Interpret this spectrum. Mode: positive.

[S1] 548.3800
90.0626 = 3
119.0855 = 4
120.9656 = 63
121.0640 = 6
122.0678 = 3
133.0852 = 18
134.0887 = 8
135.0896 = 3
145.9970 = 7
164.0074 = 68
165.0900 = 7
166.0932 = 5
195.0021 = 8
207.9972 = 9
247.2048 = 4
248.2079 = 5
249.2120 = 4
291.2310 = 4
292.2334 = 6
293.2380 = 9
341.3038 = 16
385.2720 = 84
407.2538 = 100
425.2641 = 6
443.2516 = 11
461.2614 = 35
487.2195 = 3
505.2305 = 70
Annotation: Fragments with one fitting formula: 133.0852 C6H13O3+, 121.0640 C8H9O+. Formula: undetermined. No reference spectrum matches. RT = 15.3 min

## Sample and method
Sample origin: Homo sapiens
Acquired on: LTQ Orbitrap Velos
Preparation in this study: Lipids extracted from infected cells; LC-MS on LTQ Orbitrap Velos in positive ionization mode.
Sample metadata: dose: MOI 5; strain: 2B4; method: lipidomics, positive ionization, LTQ Orbitrap Velos; material: cells; time: 48 h post-infection; treatment: mock infection
Data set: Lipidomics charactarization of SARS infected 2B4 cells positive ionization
